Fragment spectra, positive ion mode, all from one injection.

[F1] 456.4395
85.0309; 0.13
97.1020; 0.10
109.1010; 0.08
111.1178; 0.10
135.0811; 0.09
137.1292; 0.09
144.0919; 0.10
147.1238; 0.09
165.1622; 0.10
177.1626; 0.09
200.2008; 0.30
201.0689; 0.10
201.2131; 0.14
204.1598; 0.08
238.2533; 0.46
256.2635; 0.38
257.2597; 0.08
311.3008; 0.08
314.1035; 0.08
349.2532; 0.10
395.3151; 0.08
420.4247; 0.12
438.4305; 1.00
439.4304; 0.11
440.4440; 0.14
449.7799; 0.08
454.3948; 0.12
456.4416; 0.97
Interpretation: Fragments: 438.4305 C28H56NO2+, 256.2635 C16H34NO+, 238.2533 C16H32N+, 200.2008 C12H26NO+, 177.1626 C13H21+, 135.0811 C9H11O+. Likely the lipid Cer 28:0;O2 (C28H57NO3, [M+H]+). Elutes at 8.4 min.

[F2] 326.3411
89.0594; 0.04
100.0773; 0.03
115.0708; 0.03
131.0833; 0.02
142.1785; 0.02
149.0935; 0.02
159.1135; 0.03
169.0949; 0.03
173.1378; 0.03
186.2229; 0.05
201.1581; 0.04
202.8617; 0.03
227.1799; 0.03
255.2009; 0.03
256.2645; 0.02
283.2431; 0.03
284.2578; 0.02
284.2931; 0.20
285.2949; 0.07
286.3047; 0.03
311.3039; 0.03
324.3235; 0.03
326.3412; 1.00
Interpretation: Neutral losses: C3H6 to 284.2931. Peaks explained: 284.2931 C18H38NO+, 256.2645 C16H34NO+. Ion formula C21H44NO+; adduct and structure open. Elutes at 8.4 min.

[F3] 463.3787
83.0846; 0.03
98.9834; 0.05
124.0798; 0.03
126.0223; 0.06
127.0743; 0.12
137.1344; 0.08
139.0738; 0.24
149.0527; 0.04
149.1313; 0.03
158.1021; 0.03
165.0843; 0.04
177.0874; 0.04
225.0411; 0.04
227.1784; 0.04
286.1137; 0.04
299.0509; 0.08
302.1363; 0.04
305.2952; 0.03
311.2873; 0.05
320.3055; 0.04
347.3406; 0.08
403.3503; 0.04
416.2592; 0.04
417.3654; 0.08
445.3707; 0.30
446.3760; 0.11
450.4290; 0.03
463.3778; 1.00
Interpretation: Main product ions: 227.1784 C17H23+, 127.0743 C7H11O2+, 83.0846 C6H11+. Best ion formula, uncertain: C29H51O4+. Elutes at 8.4 min.

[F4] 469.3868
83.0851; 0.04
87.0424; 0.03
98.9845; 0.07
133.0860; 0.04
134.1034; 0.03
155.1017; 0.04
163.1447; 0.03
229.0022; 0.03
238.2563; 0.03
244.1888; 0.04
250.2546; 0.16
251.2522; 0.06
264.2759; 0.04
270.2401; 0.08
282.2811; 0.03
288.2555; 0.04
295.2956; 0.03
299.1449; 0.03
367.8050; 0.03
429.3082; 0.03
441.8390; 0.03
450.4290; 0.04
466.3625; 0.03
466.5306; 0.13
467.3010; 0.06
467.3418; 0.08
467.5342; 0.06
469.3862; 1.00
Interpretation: Best ion formula, uncertain: C26H54NaO5+. Another ion of the same compound would help confirm this. Elutes at 8.5 min.

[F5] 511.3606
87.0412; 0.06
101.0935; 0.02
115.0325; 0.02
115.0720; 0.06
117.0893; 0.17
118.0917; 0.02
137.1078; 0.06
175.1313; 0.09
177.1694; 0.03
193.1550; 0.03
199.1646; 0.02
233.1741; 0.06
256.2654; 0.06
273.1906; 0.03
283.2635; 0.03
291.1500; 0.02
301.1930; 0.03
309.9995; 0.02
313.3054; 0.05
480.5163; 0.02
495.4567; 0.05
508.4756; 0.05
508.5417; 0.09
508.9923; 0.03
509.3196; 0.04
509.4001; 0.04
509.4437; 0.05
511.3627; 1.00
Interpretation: Best ion formula, uncertain: C27H52NaO7+. Another ion of the same compound would help confirm this. Elutes at 8.5 min.

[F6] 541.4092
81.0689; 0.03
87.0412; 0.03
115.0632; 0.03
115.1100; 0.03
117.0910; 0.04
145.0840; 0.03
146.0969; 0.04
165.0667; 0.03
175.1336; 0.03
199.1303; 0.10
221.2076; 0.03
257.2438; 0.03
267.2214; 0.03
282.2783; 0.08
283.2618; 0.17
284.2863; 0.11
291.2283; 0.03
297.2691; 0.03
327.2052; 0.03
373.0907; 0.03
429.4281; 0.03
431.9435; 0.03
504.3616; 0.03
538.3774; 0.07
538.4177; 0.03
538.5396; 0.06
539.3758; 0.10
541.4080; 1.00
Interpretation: By mass alone: 146.0969 C10H12N+, 117.0910 C6H13O2+. No formula scored well. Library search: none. Elutes at 8.5 min.

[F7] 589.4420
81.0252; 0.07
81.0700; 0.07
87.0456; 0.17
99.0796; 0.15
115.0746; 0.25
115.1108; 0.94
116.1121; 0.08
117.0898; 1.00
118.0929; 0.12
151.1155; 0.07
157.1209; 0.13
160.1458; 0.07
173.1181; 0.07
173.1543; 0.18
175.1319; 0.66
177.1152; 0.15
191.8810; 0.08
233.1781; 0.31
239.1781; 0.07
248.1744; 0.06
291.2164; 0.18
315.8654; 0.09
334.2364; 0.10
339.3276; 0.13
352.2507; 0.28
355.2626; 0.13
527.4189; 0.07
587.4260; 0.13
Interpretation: By mass alone: 173.1543 C10H21O2+, 81.0700 C6H9+. No formula scored well. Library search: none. Elutes at 8.6 min.

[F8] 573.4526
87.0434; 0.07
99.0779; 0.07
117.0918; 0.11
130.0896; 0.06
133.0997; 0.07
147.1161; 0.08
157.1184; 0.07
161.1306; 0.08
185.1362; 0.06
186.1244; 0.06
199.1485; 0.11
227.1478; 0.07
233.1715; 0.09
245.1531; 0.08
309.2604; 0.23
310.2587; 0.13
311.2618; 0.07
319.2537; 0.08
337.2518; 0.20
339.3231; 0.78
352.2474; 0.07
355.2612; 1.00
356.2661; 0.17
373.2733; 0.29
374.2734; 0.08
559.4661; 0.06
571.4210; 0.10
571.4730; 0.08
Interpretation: Ion formula C36H61O5+; adduct and structure open. A better scan would help confirm this. Elutes at 8.6 min.

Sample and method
Organism: Homo sapiens
MS platform: maXis
Study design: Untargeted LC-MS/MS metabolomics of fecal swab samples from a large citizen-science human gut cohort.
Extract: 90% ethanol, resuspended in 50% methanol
Clinical group: healthy
Material: feces
Study: AmericanGut3K dataset
